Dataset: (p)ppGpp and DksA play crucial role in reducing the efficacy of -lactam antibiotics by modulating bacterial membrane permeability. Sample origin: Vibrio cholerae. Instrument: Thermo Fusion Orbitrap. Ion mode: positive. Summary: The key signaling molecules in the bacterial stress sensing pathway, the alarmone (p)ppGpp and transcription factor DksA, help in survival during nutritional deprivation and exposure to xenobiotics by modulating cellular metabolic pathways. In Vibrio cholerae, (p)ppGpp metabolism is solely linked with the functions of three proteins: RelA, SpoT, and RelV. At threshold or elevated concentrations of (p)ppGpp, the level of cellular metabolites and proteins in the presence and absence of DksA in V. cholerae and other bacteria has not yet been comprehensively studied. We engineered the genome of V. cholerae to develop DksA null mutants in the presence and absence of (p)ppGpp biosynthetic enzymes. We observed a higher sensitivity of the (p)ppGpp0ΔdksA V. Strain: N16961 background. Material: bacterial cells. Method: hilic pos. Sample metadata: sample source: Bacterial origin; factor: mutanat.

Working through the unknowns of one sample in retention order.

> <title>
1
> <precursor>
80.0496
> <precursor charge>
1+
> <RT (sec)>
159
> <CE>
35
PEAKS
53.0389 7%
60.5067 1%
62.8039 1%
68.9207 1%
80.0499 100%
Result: Composition C5H6N+; not identified further. This scan alone may not settle the call.
Peaks:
- m/z 53.0389 C4H5+
- m/z 80.0499 C5H6N+ (precursor)

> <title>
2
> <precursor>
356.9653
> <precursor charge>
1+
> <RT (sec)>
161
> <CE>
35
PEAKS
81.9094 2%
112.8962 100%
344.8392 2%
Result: Reads as inorganic or metal-containing ion.

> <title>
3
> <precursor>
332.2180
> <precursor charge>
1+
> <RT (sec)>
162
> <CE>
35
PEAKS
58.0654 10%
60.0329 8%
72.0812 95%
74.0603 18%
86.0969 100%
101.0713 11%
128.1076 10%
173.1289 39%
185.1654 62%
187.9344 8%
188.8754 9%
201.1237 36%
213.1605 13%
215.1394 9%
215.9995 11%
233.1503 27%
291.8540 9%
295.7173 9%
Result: Best ion formula, uncertain: C15H30N3O5+.
Peaks:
- m/z 58.0654 C3H8N+
- m/z 72.0812 C4H10N+
- m/z 74.0603 C3H8NO+
- m/z 86.0969 C5H12N+
- m/z 101.0713 C4H9N2O+
- m/z 128.1076 C7H14NO+
- m/z 173.1289 C8H17N2O2+
- m/z 185.1654 C10H21N2O+
- m/z 201.1237 C9H17N2O3+
- m/z 213.1605 C11H21N2O2+
- m/z 215.1394 C10H19N2O3+
- m/z 233.1503 C10H21N2O4+
Chance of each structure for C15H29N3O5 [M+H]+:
- Thr-Val-Ile, CCC(C)C(NC(=O)C(NC(=O)C(N)C(C)O)C(C)C)C(=O)O, p=0.14
- Val-Ile-Thr, CCC(C)C(NC(=O)C(N)C(C)C)C(=O)NC(C(=O)O)C(C)O, p=0.13
- Leu-Val-Thr, CC(C)CC(N)C(=O)NC(C(=O)NC(C(=O)O)C(C)O)C(C)C, p=0.12
- Ile-Val-Thr, CCC(C)C(N)C(=O)NC(C(=O)NC(C(=O)O)C(C)O)C(C)C, p=0.09
- Val-Leu-Thr, CC(C)CC(NC(=O)C(N)C(C)C)C(=O)NC(C(=O)O)C(C)O, p=0.05
- none of these, p=0.47

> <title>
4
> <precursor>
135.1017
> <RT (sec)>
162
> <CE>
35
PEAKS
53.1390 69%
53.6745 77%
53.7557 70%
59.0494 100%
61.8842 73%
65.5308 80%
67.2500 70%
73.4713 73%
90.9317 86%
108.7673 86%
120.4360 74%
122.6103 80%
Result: Composition C6H15O3+; not identified further. This scan alone may not settle the call. Much of the strong signal is not assigned to this ion.

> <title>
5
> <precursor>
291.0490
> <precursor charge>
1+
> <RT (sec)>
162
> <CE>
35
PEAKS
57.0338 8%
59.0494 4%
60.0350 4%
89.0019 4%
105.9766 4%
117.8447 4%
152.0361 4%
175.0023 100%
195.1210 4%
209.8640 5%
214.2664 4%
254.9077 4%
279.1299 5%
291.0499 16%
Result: Ranked ion formulas (unconfirmed): C8H12N4O6P+ 0.63. The first would be C8H11N4O6P as [M+H]+. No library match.

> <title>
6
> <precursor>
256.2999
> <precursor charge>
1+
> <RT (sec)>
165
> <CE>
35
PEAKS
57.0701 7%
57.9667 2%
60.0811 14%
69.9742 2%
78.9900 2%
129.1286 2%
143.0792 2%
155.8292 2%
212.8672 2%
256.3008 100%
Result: Tentatively Trimethyltetradecylammonium, CCCCCCCCCCCCCC[N+](C)(C)C or a related isomer (C17H38N, [M]+).
Peaks:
- m/z 57.0701 C4H9+
- m/z 60.0811 C3H10N+
- m/z 256.3008 C17H38N+ (precursor)
Chance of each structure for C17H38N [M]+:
- Trimethyltetradecylammonium, CCCCCCCCCCCCCC[N+](C)(C)C, p=0.53
- none of these, p=0.47

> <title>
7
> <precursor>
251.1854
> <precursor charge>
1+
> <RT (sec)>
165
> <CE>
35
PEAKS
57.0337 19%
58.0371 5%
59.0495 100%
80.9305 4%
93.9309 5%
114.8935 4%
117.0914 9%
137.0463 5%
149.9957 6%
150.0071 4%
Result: Tentatively Tetrapropylene glycol, CC(O)COC(C)COC(C)COC(C)CO or a related isomer (C12H26O5, [M+H]+).
Peaks:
- m/z 57.0337 C3H5O+
- m/z 59.0495 C3H7O+
- m/z 117.0914 C6H13O2+
Chance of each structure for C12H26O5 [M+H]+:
- Tetrapropylene glycol, CC(O)COC(C)COC(C)COC(C)CO, p=0.38
- CC(O)COCC(C)OC(C)COCC(C)O, p=0.07
- 1-[2-[2-(2-hydroxypropoxy)propoxy]propoxy]propan-2-ol, CC(O)COCC(C)OCC(C)OCC(C)O, p=0.06
- 3-[3-[3-(3-hydroxypropoxy)propoxy]propoxy]propan-1-ol, OCCCOCCCOCCCOCCCO, p=0.04
- none of these, p=0.45

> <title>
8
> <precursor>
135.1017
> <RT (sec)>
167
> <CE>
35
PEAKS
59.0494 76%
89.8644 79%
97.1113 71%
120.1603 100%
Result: C6H15O3+; most likely C6H14O3 as [M+H]+. No structure assigned. Much of the strong signal is not assigned to this ion.

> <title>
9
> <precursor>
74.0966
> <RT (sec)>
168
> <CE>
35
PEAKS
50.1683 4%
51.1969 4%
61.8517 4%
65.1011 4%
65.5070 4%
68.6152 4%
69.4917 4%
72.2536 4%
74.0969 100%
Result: Composition C4H12N+; not identified further. This scan alone may not settle the call.

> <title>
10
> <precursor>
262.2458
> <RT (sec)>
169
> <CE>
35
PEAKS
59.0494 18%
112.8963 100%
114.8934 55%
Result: Composition C15H33O3+; not identified further. What was isolated is the M+1 isotope of that ion. The spectrum may be mixed.

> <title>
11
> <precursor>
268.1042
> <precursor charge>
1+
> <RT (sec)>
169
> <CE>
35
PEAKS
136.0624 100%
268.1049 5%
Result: Composition C10H14N5O4+; not identified further. This scan alone may not settle the call.
Peaks:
- m/z 136.0624 C5H6N5+
- m/z 268.1049 C10H14N5O4+ (precursor)
Chance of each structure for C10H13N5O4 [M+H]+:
- Adenosine, Nc1ncnc2c1ncn2C1OC(CO)C(O)C1O, p=0.31
- 2-(hydroxymethyl)-5-(2-imino-1H-purin-9-yl)oxolane-3,4-diol, N=c1nc2c(c[nH]1)ncn2C1OC(CO)C(O)C1O, p=0.06
- none of these, p=0.63

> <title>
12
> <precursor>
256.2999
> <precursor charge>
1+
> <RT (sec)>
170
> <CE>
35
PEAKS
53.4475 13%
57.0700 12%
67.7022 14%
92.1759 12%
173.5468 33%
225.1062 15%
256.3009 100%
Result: Composition C17H38N+; not identified further. This scan alone may not settle the call.

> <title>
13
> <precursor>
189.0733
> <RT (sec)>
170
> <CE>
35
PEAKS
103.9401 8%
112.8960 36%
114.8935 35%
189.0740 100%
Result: Best ion formula, uncertain: C6H14NaO5+. Another ion of the same compound would help confirm this.

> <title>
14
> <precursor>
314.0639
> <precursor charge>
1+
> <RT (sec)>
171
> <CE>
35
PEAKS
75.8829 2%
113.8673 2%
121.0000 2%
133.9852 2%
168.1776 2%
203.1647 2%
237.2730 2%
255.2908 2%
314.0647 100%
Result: Composition C11H17KNO7+; not identified further. Another ion of the same compound would help confirm this.

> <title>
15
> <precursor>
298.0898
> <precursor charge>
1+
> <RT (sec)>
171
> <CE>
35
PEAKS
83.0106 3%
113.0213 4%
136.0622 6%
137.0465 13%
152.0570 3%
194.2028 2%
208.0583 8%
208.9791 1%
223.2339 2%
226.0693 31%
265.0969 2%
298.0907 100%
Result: Best ion formula, uncertain: C11H17NNaO7+.
Peaks:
- m/z 83.0106 C2H4NaO2+
- m/z 113.0213 C3H6NaO3+
- m/z 152.0570 C4H10NO5+
- m/z 208.0583 C8H11NNaO4+
- m/z 226.0693 C8H13NNaO5+
- m/z 298.0907 C11H17NNaO7+ (precursor)
Chance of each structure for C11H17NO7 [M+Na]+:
- CC(O)=NC1C2OCC(O2)C(O)C1OC(C)C(=O)O, p=0.34
- CC(=O)NC1C2COC(O2)C(O)C1OC(C)C(=O)O, p=0.04
- none of these, p=0.62

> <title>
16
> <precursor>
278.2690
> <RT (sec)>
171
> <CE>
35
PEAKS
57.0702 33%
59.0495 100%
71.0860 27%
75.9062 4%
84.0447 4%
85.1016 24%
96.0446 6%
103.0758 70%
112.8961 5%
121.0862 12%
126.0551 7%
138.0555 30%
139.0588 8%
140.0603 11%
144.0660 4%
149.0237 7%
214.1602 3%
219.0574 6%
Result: Tentatively 1-[2-(2-methoxyethoxy)ethoxy]decane, CCCCCCCCCCOCCOCCOC or a related isomer (C15H32O3, [M+NH4]+).
Peaks:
- m/z 57.0702 C4H9+
- m/z 59.0495 C3H7O+
- m/z 71.0860 C5H11+
- m/z 85.1016 C6H13+
- m/z 103.0758 C5H11O2+
- m/z 121.0862 C5H13O3+
Chance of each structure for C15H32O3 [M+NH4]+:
- 1-[2-(2-methoxyethoxy)ethoxy]decane, CCCCCCCCCCOCCOCCOC, p=0.63
- none of these, p=0.37

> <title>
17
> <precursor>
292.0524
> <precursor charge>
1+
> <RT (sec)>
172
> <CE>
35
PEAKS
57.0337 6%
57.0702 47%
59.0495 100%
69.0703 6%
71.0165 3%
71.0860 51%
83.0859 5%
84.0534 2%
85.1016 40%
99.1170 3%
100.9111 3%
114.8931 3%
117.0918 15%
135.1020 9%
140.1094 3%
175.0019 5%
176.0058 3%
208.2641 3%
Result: Ranked ion formulas (unconfirmed): C7H18NO7S2+ 0.09. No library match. The spectrum may be mixed.

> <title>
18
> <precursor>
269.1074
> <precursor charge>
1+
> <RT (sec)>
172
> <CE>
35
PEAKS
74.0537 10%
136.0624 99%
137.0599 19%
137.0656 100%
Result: Composition C10H14N5O4+; not identified further. What was isolated is the M+1 isotope of that ion.

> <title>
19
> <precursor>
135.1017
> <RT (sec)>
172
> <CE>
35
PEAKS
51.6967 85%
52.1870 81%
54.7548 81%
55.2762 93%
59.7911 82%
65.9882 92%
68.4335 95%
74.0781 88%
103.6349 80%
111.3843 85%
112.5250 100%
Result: Composition C6H15O3+; not identified further. This scan alone may not settle the call. Much of the strong signal is not assigned to this ion.

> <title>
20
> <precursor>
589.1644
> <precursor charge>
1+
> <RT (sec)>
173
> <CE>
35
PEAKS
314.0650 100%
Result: Composition C22H34KN2O14+; not identified further. Another ion of the same compound would help confirm this.
Peaks:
- m/z 314.0650 C11H17KNO7+

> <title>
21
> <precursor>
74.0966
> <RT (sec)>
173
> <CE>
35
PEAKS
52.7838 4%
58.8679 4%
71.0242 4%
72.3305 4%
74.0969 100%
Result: Composition C4H12N+; not identified further. This scan alone may not settle the call.

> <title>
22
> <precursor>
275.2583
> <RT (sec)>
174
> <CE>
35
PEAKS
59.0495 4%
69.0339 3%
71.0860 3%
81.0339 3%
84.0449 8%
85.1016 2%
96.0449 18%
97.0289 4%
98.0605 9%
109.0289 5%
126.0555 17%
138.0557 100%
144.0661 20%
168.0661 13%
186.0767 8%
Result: C16H35O3+; most likely C16H34O3 as [M+H]+. No structure assigned. Much of the strong signal is not assigned to this ion.

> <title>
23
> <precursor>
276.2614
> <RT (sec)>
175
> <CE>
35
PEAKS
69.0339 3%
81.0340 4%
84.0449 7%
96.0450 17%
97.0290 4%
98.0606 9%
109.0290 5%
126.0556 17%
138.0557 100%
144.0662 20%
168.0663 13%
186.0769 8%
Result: Best ion formula, uncertain: C16H35O3+. What was isolated is the M+1 isotope of that ion. The spectrum may be mixed.

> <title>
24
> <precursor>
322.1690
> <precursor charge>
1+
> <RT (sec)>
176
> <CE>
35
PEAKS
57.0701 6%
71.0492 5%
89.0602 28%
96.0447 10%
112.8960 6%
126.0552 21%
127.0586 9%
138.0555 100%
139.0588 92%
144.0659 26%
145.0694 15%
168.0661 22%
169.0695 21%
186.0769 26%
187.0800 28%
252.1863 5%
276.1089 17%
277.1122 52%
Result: Composition C13H25N2O7+; not identified further. What was isolated is the M+1 isotope of that ion.

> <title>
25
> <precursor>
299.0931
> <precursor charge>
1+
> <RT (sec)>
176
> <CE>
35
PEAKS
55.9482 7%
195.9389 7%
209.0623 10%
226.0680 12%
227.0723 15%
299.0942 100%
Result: Best ion formula, uncertain: C11H17NNaO7+. What was isolated is the M+1 isotope of that ion.
